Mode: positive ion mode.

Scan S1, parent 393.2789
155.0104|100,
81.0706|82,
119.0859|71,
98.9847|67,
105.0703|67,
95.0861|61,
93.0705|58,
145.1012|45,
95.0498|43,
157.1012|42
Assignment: Low-mass fragments fit 119.0859 C9H11+, 105.0703 C8H9+, 95.0861 C7H11+, 93.0705 C7H9+, 81.0706 C6H9+. No confident formula. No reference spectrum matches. Collision energy 27.5.

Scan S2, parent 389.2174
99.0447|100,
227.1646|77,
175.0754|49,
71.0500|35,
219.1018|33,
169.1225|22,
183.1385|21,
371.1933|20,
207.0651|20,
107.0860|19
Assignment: Mass differences fit C6H10O5 to 227.1646. C19H33O8+; most likely C19H32O8 as [M+H]+. No structure assigned. Collision energy 27.5.

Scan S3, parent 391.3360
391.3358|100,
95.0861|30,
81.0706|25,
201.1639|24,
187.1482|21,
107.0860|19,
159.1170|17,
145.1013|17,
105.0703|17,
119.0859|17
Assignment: Ranked ion formulas (unconfirmed): C29H43+ (score 0.85, explains 91%). If C29H43+: assigned ions: 95.0861 C7H11+, 81.0706 C6H9+. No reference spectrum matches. Collision energy 27.5.

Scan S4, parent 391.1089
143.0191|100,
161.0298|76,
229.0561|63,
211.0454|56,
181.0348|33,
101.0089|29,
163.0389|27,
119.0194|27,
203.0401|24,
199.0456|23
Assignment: Mass differences fit C6H10O5 to 229.0561, C6H12O6 to 211.0454. No confident formula. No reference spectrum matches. Collision energy 27.5.

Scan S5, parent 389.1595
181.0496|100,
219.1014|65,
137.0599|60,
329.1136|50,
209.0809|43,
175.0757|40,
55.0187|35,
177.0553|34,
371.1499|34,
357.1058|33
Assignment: Mass differences fit H2O to 371.1499. Fragment formulas: 219.1014 C13H15O3+, 181.0496 C9H9O4+. Likely Medioresil, COc1cc(C2OCC3C(c4cc(OC)c(O)c(OC)c4)OCC23)ccc1O or a close isomer (C21H24O7, [M+H]+). Collision energy 27.5.
Structure candidates for C21H24O7 [M+H]+, most likely first: Medioresil, COc1cc(C2OCC3C(c4cc(OC)c(O)c(OC)c4)OCC23)ccc1O, p=0.19; not listed, p=0.81

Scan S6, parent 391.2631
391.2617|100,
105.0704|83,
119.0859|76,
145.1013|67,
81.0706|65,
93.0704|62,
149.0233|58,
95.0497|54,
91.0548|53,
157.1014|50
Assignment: Main product ions: 145.1013 C11H13+, 119.0859 C9H11+, 105.0704 C8H9+, 95.0497 C6H7O+, 93.0704 C7H9+, 81.0706 C6H9+. Tentative composition C27H35O2+. Collision energy 27.5.

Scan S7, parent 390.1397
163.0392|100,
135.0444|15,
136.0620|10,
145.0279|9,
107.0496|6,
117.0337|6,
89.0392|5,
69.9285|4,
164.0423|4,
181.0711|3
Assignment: Assigned ions: 163.0392 C9H7O3+, 145.0279 C9H5O2+, 135.0444 C8H7O2+, 117.0337 C8H5O+, 107.0496 C7H7O+, 89.0392 C7H5+. C16H24NO10+; most likely C16H20O10 as [M+NH4]+. No structure assigned. Collision energy 27.5.

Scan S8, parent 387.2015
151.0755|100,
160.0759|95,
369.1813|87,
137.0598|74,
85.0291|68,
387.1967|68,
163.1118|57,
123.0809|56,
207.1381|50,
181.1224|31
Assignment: Mass differences fit C6H12O6 to 207.1381. Low-mass fragments fit 163.1118 C11H15O+, 123.0809 C8H11O+, 85.0291 C4H5O2+. No confident formula. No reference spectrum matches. Collision energy 27.5.

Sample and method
Source given for the study: Nyssa sinensis
Instrument: Q Exactive
Dataset: Reference metabolome of Nyssa sinensis, several tissues, redundant spectra removed
